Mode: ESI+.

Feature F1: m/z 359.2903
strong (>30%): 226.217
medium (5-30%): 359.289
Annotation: No confident match or formula. tR 9.0 min.

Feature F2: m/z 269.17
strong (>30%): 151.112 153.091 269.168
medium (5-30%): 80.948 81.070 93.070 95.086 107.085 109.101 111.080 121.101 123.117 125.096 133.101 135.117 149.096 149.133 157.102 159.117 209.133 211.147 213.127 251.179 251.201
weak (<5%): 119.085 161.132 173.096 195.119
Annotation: Fragments with one fitting formula: 149.133 C11H17+, 135.117 C10H15+, 133.101 C10H13+, 125.096 C8H13O+, 123.117 C9H15+, 121.101 C9H13+, 109.101 C8H13+, 107.085 C8H11+, 95.086 C7H11+, 93.070 C7H9+, 81.070 C6H9+. tR 9.2 min.

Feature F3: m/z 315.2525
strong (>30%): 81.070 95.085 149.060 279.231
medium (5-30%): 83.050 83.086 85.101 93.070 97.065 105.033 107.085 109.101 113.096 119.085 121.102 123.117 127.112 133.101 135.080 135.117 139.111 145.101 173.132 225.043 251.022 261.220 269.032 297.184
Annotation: Fragments with one fitting formula: 123.117 C9H15+, 109.101 C8H13+, 107.085 C8H11+, 97.065 C6H9O+, 95.085 C7H11+, 93.070 C7H9+, 85.101 C6H13+, 83.086 C6H11+, 83.050 C5H7O+, 81.070 C6H9+. tR 9.0 min.

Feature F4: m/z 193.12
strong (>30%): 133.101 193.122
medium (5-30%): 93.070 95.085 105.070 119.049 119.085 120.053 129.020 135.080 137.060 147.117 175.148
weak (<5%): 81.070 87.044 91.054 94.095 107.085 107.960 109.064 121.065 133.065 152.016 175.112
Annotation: Fragments with one fitting formula: 121.065 C8H9O+, 119.085 C9H11+, 95.085 C7H11+, 87.044 C4H7O2+, 81.070 C6H9+. tR 8.8 min.

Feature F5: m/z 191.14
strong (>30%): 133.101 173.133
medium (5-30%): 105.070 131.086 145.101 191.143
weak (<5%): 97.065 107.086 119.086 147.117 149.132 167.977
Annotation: Fragments with one fitting formula: 145.101 C11H13+, 133.101 C10H13+, 131.086 C10H11+. tR 8.3 min.

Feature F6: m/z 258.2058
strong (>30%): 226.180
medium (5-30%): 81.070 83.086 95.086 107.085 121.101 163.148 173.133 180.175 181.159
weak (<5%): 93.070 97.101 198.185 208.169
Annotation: Fragments with one fitting formula: 95.086 C7H11+, 83.086 C6H11+, 81.070 C6H9+. tR 9.2 min.

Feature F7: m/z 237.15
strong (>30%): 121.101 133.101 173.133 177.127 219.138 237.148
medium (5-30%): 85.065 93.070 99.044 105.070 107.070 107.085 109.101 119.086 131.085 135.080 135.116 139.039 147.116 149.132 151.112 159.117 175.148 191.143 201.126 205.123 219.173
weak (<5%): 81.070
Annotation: Fragments with one fitting formula: 173.133 C13H17+, 159.117 C12H15+, 151.112 C10H15O+, 149.132 C11H17+, 147.116 C11H15+, 135.116 C10H15+, 133.101 C10H13+, 131.085 C10H11+, 121.101 C9H13+, 119.086 C9H11+, 109.101 C8H13+, 107.085 C8H11+, 107.070 C4H11O3+, 105.070 C8H9+, 93.070 C7H9+. tR 9.5 min.

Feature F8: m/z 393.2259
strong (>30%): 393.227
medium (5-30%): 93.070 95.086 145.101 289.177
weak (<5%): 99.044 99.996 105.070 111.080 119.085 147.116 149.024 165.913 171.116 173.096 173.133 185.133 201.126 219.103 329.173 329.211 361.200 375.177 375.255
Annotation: Fragments with one fitting formula: 173.133 C13H17+, 171.116 C13H15+, 147.116 C11H15+, 145.101 C11H13+, 119.085 C9H11+, 105.070 C8H9+, 95.086 C7H11+, 93.070 C7H9+. tR 8.5 min.

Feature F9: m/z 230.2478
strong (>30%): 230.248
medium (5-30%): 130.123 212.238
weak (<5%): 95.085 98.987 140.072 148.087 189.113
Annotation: No annotation. tR 8.8 min.

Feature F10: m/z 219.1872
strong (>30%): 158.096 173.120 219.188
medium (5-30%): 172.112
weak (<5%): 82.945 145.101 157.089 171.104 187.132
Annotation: Unknown. tR 9.0 min.

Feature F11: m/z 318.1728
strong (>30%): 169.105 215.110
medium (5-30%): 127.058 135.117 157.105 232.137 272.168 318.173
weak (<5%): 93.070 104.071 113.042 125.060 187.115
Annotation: Fragments with one fitting formula: 135.117 C10H15+. tR 9.0 min.

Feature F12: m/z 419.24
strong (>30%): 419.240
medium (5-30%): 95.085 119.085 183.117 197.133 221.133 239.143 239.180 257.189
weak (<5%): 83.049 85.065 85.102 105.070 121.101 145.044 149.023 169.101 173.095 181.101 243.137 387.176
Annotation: Fragments with one fitting formula: 169.101 C13H13+, 121.101 C9H13+, 119.085 C9H11+, 105.070 C8H9+, 95.085 C7H11+, 85.102 C6H13+, 85.065 C5H9O+. tR 9.4 min.

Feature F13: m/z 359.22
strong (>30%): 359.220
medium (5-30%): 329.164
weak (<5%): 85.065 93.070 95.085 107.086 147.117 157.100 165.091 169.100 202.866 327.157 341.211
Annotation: Fragments with one fitting formula: 157.100 C12H13+, 147.117 C11H15+, 107.086 C8H11+, 95.085 C7H11+, 93.070 C7H9+, 85.065 C5H9O+. tR 9.6 min.

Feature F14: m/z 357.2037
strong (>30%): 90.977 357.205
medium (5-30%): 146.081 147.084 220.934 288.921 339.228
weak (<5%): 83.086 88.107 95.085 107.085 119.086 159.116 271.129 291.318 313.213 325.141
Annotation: Fragments with one fitting formula: 146.081 C6H12NO3+, 119.086 C9H11+, 107.085 C8H11+, 95.085 C7H11+, 83.086 C6H11+. tR 9.1 min.

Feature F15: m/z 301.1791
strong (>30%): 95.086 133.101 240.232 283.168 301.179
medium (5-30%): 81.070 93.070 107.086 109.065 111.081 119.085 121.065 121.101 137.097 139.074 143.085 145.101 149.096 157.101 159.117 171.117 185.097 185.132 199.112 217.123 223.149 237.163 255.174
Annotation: Fragments with one fitting formula: 171.117 C13H15+, 159.117 C12H15+, 157.101 C12H13+, 145.101 C11H13+, 143.085 C11H11+, 137.097 C9H13O+, 133.101 C10H13+, 121.101 C9H13+, 119.085 C9H11+, 111.081 C7H11O+, 109.065 C7H9O+, 107.086 C8H11+, 95.086 C7H11+, 93.070 C7H9+, 81.070 C6H9+. tR 9.1 min.

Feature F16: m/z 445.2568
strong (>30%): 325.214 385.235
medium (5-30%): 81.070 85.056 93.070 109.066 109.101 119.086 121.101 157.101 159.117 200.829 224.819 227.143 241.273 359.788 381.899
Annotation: Fragments with one fitting formula: 159.117 C12H15+, 157.101 C12H13+, 121.101 C9H13+, 119.086 C9H11+, 109.101 C8H13+, 109.066 C7H9O+, 93.070 C7H9+, 81.070 C6H9+. tR 9.1 min.

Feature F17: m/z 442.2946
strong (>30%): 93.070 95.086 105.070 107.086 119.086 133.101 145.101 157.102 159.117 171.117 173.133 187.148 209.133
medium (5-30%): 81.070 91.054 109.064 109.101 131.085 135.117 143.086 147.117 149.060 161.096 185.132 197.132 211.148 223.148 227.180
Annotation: Fragments with one fitting formula: 173.133 C13H17+, 171.117 C13H15+, 159.117 C12H15+, 157.102 C12H13+, 147.117 C11H15+, 145.101 C11H13+, 143.086 C11H11+, 135.117 C10H15+, 133.101 C10H13+, 131.085 C10H11+, 119.086 C9H11+, 109.101 C8H13+, 107.086 C8H11+, 105.070 C8H9+, 95.086 C7H11+, 93.070 C7H9+, 91.054 C7H7+, 81.070 C6H9+. Possible markers: 91.054 (benzyl or tropylium). tR 9.4 min.

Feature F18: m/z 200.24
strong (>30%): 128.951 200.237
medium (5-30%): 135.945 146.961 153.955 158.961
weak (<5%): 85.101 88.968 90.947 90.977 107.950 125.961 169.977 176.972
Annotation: Likely inorganic or metal-containing ion. tR 9.2 min.

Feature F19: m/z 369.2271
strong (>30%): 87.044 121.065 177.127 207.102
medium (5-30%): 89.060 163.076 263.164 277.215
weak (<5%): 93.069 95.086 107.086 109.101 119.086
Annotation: Fragments with one fitting formula: 89.060 C4H9O2+, 87.044 C4H7O2+. tR 8.9 min.

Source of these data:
Source given for the study: environmental samples
Acquired on: Q Exactive
This injection: setting: coral reef; extract: PPL solid phase extraction; material: coral reef seawater dissolved organic matter
Project: Coral Reef DOM - HRAMP
Keywords: Coral reef, DOM, Dissolved Organic Matter, Environmental Metabolomics
MassIVE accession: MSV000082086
